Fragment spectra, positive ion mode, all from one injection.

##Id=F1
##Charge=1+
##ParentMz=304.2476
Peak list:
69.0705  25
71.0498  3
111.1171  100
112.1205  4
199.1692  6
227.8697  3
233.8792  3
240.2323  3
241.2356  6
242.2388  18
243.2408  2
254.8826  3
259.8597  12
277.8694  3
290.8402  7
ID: [M+NH4]+ of C16H30O4; best candidate, uncertain: 2,2,4-Trimethyl-1,3-pentadienol diisobutyrate, CC(C)C(=O)OCC(C)(C)C(OC(=O)C(C)C)C(C)C. (p = 0.69). Eluted at 12.0 min.
Possible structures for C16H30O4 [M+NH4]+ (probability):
- 69% 2,2,4-Trimethyl-1,3-pentadienol diisobutyrate, CC(C)C(=O)OCC(C)(C)C(OC(=O)C(C)C)C(C)C
- 5% (3-butanoyloxy-2,2,4-trimethylpentyl) butanoate, CCCC(=O)OCC(C)(C)C(OC(=O)CCC)C(C)C
- 26% none of these
Peak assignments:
- 199.1692 C12H23O2+
- 111.1171 C8H15+
- 69.0705 C5H9+

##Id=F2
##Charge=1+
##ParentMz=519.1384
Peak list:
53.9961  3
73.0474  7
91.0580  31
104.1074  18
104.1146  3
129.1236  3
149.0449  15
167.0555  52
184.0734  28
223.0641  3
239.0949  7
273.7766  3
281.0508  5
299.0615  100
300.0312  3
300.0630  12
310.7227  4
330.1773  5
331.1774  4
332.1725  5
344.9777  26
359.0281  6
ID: Likely siloxane background ion. (p = 0.95). Eluted at 12.0 min.

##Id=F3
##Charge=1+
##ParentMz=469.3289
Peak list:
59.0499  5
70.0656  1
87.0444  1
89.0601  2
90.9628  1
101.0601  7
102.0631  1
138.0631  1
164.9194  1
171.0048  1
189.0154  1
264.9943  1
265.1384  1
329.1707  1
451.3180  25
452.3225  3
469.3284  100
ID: Ion C28H46NaO4+, likely [M+Na]+ of C28H46O4; structure open. (p = 0.82). Eluted at 12.0 min.
Peak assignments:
- 469.3284 precursor
- 451.3180 C28H44NaO3+
- 189.0154 C8H6NaO4+
- 101.0601 C5H9O2+
- 87.0444 C4H7O2+
- 59.0499 C3H7O+

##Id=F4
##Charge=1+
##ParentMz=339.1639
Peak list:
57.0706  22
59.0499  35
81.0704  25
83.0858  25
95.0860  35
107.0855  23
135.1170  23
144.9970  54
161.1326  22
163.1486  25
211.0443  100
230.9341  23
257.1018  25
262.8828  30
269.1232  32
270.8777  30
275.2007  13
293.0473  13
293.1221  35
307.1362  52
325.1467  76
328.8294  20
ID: Neutral losses: C2H6O to 293.1221. Fragments with one fitting formula: 163.1486 C12H19+, 161.1326 C12H17+, 135.1170 C10H15+, 107.0855 C8H11+, 95.0860 C7H11+, 83.0858 C6H11+, 81.0704 C6H9+, 59.0499 C3H7O+, 57.0706 C4H9+. Eluted at 12.0 min.

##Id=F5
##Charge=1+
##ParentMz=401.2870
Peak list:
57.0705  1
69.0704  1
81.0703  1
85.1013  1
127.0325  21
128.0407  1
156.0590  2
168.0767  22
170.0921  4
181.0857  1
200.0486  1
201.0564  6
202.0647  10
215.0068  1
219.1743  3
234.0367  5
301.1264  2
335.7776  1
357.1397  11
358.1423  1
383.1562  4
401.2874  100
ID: Fragments with one fitting formula: 168.0767 C7H10N3O2+, 69.0704 C5H9+. Eluted at 12.1 min.

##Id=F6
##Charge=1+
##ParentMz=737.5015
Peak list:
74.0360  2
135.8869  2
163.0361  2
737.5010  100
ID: [M+Na]+ of C36H74O13, probably PPG (12), CC(O)COC(C)COC(C)COC(C)COC(C)COC(C)COC(C)COC(C)COC(C)COC(C)COC(C)COC(C)CO. Another ion of the same compound would help confirm this. (p = 0.84). Eluted at 12.1 min.

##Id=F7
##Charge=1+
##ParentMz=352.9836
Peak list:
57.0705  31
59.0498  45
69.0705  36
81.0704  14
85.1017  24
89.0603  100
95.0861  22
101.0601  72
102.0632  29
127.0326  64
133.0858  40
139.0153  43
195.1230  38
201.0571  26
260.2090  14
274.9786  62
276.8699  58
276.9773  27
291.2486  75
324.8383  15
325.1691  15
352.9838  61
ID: Fragments with one fitting formula: 101.0601 C5H9O2+, 95.0861 C7H11+, 89.0603 C4H9O2+, 85.1017 C6H13+, 81.0704 C6H9+, 69.0705 C5H9+, 59.0498 C3H7O+, 57.0705 C4H9+. Possible markers: 89.0603 (polyethylene glycol unit). Eluted at 12.1 min.

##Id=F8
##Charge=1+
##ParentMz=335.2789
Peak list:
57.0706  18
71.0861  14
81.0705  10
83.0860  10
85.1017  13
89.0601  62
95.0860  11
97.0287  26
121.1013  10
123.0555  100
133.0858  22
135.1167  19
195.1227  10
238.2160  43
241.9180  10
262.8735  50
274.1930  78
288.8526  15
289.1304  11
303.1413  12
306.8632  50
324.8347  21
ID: Tentative composition C18H39O5+. Some main peaks are unassigned, so the spectrum may be mixed. Eluted at 12.1 min.

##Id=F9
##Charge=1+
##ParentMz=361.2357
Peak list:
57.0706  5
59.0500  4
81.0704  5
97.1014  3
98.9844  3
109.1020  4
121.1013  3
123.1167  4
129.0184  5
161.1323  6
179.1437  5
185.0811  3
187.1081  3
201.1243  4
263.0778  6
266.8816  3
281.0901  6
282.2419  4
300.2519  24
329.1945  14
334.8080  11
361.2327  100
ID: Fragments with one fitting formula: 161.1323 C12H17+, 123.1167 C9H15+, 121.1013 C9H13+, 109.1020 C8H13+, 97.1014 C7H13+, 81.0704 C6H9+, 57.0706 C4H9+. Eluted at 12.1 min.

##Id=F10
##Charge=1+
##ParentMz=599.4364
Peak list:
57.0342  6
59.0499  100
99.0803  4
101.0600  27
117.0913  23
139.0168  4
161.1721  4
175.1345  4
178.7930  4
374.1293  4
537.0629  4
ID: Tentatively CC(O)COC(C)COC(C)COC(C)COC(C)COCC(C)OCC(C)OCC(C)OCC(C)OCC(C)O or a related isomer (C30H62O11, [M+H]+). Class: Organooxygen compounds. (p = 0.52). Eluted at 12.1 min.
Possible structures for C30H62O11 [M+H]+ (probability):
- 30% PPG (10), CC(O)COC(C)COC(C)COC(C)COC(C)COC(C)COC(C)COC(C)COC(C)COC(C)CO
- 13% CC(O)COC(C)COC(C)COC(C)COC(C)COCC(C)OCC(C)OCC(C)OCC(C)OCC(C)O
- 57% none of these
Peak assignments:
- 117.0913 C6H13O2+
- 101.0600 C5H9O2+
- 59.0499 C3H7O+
- 57.0342 C3H5O+

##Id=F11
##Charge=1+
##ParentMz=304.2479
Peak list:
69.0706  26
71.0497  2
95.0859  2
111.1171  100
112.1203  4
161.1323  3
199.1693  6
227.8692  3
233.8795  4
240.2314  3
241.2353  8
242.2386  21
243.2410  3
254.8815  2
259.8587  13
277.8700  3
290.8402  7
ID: [M+NH4]+ of C16H30O4; best candidate, uncertain: 2,2,4-Trimethyl-1,3-pentadienol diisobutyrate, CC(C)C(=O)OCC(C)(C)C(OC(=O)C(C)C)C(C)C. (p = 0.69). Eluted at 12.1 min.
Possible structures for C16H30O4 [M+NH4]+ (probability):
- 69% 2,2,4-Trimethyl-1,3-pentadienol diisobutyrate, CC(C)C(=O)OCC(C)(C)C(OC(=O)C(C)C)C(C)C
- 5% (3-butanoyloxy-2,2,4-trimethylpentyl) butanoate, CCCC(=O)OCC(C)(C)C(OC(=O)CCC)C(C)C
- 26% none of these
Peak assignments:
- 199.1693 C12H23O2+
- 111.1171 C8H15+
- 69.0706 C5H9+

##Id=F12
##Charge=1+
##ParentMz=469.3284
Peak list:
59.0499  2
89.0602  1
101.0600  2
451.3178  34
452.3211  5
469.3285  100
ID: Ion C28H46NaO4+, likely [M+Na]+ of C28H46O4; structure open. (p = 0.83). Eluted at 12.1 min.
Peak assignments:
- 469.3285 precursor
- 451.3178 C28H44NaO3+
- 101.0600 C5H9O2+
- 59.0499 C3H7O+

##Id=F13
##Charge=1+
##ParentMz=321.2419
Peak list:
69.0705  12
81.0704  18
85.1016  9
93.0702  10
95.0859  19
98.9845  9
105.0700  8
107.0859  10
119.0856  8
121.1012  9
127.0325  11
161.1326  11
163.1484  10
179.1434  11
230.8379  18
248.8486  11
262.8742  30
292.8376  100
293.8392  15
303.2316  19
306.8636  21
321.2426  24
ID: Neutral losses: H2O to 303.2316. Fragments with one fitting formula: 163.1484 C12H19+, 161.1326 C12H17+, 121.1012 C9H13+, 119.0856 C9H11+, 107.0859 C8H11+, 105.0700 C8H9+, 95.0859 C7H11+, 93.0702 C7H9+, 85.1016 C6H13+, 81.0704 C6H9+, 69.0705 C5H9+. Eluted at 12.1 min.

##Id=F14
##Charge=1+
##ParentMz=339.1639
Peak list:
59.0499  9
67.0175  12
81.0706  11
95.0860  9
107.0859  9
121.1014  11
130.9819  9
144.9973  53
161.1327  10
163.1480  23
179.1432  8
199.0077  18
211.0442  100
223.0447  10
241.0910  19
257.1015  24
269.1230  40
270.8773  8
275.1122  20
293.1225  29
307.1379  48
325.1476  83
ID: Neutral losses: CH4O to 307.1379, C2H6O to 293.1225. Fragments with one fitting formula: 163.1480 C12H19+, 161.1327 C12H17+, 121.1014 C9H13+, 107.0859 C8H11+, 95.0860 C7H11+, 81.0706 C6H9+, 59.0499 C3H7O+. Eluted at 12.1 min.

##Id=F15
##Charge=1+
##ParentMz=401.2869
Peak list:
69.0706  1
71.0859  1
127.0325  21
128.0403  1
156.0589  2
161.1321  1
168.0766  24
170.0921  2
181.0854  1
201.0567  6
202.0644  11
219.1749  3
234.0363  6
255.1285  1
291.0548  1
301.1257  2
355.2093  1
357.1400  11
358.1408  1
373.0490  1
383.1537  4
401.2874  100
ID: Fragments with one fitting formula: 170.0921 C7H12N3O2+, 168.0766 C7H10N3O2+. Eluted at 12.1 min.

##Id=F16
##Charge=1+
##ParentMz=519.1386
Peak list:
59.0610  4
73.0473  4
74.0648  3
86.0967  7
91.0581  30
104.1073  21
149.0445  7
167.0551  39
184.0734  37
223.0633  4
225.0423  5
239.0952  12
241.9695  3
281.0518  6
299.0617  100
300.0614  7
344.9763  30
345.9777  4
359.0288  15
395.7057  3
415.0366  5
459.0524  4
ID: Likely siloxane background ion. (p = 0.95). Eluted at 12.1 min.

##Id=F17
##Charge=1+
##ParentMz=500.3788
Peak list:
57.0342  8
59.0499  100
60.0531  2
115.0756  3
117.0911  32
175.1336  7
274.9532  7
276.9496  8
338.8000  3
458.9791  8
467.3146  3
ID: [M+NH4]+ of C24H50O9, probably PPG (8), CC(O)COC(C)COC(C)COC(C)COC(C)COC(C)COC(C)COC(C)CO. Class: Organooxygen compounds. (p = 0.71). Eluted at 12.2 min.
Possible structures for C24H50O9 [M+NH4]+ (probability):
- 71% PPG (8), CC(O)COC(C)COC(C)COC(C)COC(C)COC(C)COC(C)COC(C)CO
- 6% CC(O)COC(C)COC(C)COC(C)COCC(C)OCC(C)OCC(C)OCC(C)O
- 23% none of these
Peak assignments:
- 175.1336 C9H19O3+
- 117.0911 C6H13O2+
- 59.0499 C3H7O+
- 57.0342 C3H5O+

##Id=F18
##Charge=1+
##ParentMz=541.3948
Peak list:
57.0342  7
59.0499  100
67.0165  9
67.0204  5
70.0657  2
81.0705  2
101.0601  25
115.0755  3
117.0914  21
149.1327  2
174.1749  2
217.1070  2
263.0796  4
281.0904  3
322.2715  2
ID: [M+H]+ of C27H56O10, probably PPG (9), CC(O)COC(C)COC(C)COC(C)COC(C)COC(C)COC(C)COC(C)COC(C)CO. Class: Organooxygen compounds. (p = 0.70). Eluted at 12.2 min.
Possible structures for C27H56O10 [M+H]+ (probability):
- 70% PPG (9), CC(O)COC(C)COC(C)COC(C)COC(C)COC(C)COC(C)COC(C)COC(C)CO
- 30% none of these
Peak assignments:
- 117.0914 C6H13O2+
- 101.0601 C5H9O2+
- 59.0499 C3H7O+
- 57.0342 C3H5O+

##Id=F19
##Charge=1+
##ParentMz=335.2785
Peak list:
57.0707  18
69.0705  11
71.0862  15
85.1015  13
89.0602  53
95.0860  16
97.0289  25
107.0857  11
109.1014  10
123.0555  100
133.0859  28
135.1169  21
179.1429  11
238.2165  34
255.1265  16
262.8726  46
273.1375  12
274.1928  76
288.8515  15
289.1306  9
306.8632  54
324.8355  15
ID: Tentative composition C18H39O5+. Some main peaks are unassigned, so the spectrum may be mixed. Eluted at 12.2 min.

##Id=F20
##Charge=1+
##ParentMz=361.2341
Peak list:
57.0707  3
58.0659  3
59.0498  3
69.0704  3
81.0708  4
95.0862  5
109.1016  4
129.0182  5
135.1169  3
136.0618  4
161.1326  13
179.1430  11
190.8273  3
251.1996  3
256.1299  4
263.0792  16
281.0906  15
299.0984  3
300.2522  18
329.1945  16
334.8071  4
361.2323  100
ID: Fragments with one fitting formula: 161.1326 C12H17+, 136.0618 C5H6N5+, 135.1169 C10H15+, 109.1016 C8H13+, 95.0862 C7H11+, 69.0704 C5H9+, 59.0498 C3H7O+, 58.0659 C3H8N+, 57.0707 C4H9+. Possible markers: 136.0618 (protonated adenine). Eluted at 12.2 min.

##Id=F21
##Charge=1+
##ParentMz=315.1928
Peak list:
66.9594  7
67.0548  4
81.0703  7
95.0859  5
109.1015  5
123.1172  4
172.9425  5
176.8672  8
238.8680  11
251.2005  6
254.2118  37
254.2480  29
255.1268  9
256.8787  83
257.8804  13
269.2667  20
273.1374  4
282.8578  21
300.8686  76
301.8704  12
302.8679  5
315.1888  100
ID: Fragments with one fitting formula: 109.1015 C8H13+, 95.0859 C7H11+, 81.0703 C6H9+. Eluted at 12.2 min.

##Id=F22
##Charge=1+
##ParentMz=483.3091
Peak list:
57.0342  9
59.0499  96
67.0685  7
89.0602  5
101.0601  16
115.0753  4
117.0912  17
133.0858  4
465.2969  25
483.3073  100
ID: Ranked ion formulas (unconfirmed): C23H48O8P+ (81% of fragment height). If right, neutral C23H47O8P, [M+H]+. Under C23H48O8P+: fragment formulas: 465.2969 C23H46O7P+, 133.0858 C6H13O3+, 117.0912 C6H13O2+, 101.0601 C5H9O2+, 89.0602 C4H9O2+, 59.0499 C3H7O+, 57.0342 C3H5O+. Eluted at 12.2 min.

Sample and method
Sample origin: Bathymodiolus azoricus
Mass spectrometer: Q Exactive
Preparation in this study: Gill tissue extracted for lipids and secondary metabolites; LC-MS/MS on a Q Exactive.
Material: gill tissue
Data set: Bathymodiolus comp
